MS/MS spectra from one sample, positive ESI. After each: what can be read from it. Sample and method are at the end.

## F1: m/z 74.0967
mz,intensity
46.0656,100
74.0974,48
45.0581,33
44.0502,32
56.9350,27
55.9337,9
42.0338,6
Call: Composition C4H12N+; not identified further. Possibly formed in the source. Estimated probability 0.98.
Assigned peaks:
- m/z 44.0502 C2H6N+ (loss of C2H6)
- m/z 46.0656 C2H8N+ (loss of C2H4)
- m/z 74.0974 C4H12N+ (precursor)

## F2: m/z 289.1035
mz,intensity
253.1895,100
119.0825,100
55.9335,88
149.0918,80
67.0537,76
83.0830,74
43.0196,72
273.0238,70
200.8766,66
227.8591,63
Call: Not annotated.

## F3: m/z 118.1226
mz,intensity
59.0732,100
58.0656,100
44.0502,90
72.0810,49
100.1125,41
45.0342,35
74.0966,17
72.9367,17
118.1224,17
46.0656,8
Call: [M+H]+ of C6H15NO, probably N,N-Diethylethanolamine, CCN(CC)CCO. Estimated probability 0.79.
Candidates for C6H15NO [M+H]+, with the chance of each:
- N,N-Diethylethanolamine, CCN(CC)CCO: 0.79
- none of these: 0.21
Assigned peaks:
- m/z 44.0502 C2H6N+ (loss of C4H10O)
- m/z 45.0342 C2H5O+ (loss of C4H11N)
- m/z 46.0656 C2H8N+ (loss of C4H8O)
- m/z 58.0656 C3H8N+ (loss of C3H8O)
- m/z 72.0810 C4H10N+ (loss of C2H6O)
- m/z 74.0966 C4H12N+ (loss of C2H4O)
- m/z 100.1125 C6H14N+ (loss of H2O)
- m/z 118.1224 C6H16NO+ (precursor)

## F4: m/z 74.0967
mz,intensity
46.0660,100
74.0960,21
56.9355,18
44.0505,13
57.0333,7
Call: Composition C4H12N+; not identified further. Likely class: Organonitrogen compounds. A better scan would help confirm this. Estimated probability 0.98.
Assigned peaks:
- m/z 44.0505 C2H6N+ (loss of C2H6)
- m/z 46.0660 C2H8N+ (loss of C2H4)
- m/z 74.0960 C4H12N+ (precursor)

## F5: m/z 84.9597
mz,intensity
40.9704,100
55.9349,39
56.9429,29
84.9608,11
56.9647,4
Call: Reads as inorganic or metal-containing ion. Estimated probability 0.80.

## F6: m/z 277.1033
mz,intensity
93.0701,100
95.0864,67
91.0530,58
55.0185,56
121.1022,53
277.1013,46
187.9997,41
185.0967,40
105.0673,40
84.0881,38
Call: By mass alone: 121.1022 C9H13+, 95.0864 C7H11+, 93.0701 C7H9+, 55.0185 C3H3O+.

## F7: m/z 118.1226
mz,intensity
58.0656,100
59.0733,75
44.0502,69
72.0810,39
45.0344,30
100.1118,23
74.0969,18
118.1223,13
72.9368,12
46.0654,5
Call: [M+H]+ of C6H15NO, probably N,N-Diethylethanolamine, CCN(CC)CCO. Estimated probability 0.80.
Candidates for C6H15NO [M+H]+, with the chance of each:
- N,N-Diethylethanolamine, CCN(CC)CCO: 0.80
- none of these: 0.20
Assigned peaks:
- m/z 44.0502 C2H6N+ (loss of C4H10O)
- m/z 45.0344 C2H5O+ (loss of C4H11N)
- m/z 46.0654 C2H8N+ (loss of C4H8O)
- m/z 58.0656 C3H8N+ (loss of C3H8O)
- m/z 72.0810 C4H10N+ (loss of C2H6O)
- m/z 74.0969 C4H12N+ (loss of C2H4O)
- m/z 100.1118 C6H14N+ (loss of H2O)
- m/z 118.1223 C6H16NO+ (precursor)

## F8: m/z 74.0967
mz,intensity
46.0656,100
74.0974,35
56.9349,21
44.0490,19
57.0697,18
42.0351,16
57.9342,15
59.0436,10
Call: Best ion formula, uncertain: C4H12N+. Possibly formed in the source. Estimated probability 0.50.
Assigned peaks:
- m/z 44.0490 C2H6N+ (loss of C2H6)
- m/z 46.0656 C2H8N+ (loss of C2H4)
- m/z 57.0697 C4H9+ (loss of NH3)
- m/z 74.0974 C4H12N+ (precursor)

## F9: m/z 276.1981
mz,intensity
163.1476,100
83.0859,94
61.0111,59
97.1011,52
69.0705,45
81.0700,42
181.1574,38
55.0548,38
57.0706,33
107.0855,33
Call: Ranked ion formulas (unconfirmed): C14H30NO2S+, score 0.63. Top candidate: [M+H]+ of C14H29NO2S. Under C14H30NO2S+: assigned ions: 181.1574 C12H21O+, 163.1476 C12H19+, 107.0855 C8H11+, 97.1011 C7H13+, 83.0859 C6H11+, 81.0700 C6H9+, 69.0705 C5H9+, 61.0111 C2H5S+, 57.0706 C4H9+, 55.0548 C4H7+.

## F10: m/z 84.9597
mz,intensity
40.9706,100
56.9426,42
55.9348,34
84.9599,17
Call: Reads as inorganic or metal-containing ion. Estimated probability 0.80.

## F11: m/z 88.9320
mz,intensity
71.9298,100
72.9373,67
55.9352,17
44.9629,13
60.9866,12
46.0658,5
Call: Reads as inorganic or metal-containing ion. Estimated probability 0.80.

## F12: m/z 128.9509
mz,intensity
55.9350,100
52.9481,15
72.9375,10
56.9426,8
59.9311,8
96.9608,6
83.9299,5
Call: Reads as inorganic or metal-containing ion. Estimated probability 0.80.

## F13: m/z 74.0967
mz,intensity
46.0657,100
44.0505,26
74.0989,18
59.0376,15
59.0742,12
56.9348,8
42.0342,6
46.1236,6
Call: Composition C4H12N+; not identified further. Possibly formed in the source. Estimated probability 1.00.
Assigned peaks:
- m/z 44.0505 C2H6N+ (loss of C2H6)
- m/z 46.0657 C2H8N+ (loss of C2H4)

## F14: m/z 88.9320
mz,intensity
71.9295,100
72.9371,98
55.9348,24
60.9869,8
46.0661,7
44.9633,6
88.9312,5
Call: Reads as inorganic or metal-containing ion. Estimated probability 0.80.

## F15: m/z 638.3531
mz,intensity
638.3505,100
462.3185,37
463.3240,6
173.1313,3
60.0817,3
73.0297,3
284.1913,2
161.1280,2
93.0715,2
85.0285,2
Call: Best ion formula, uncertain: C33H52NO11+. Estimated probability 0.54.
Assigned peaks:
- m/z 60.0817 C3H10N+
- m/z 73.0297 C3H5O2+
- m/z 85.0285 C4H5O2+
- m/z 173.1313 C13H17+
- m/z 462.3185 C27H44NO5+
- m/z 638.3505 C33H52NO11+ (precursor)

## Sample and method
Organism: Homo sapiens
Acquired on: 6545 Q-TOF LC/MS
Data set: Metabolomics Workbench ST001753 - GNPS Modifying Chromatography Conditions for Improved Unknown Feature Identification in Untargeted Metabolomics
Keywords: GNPS
Repository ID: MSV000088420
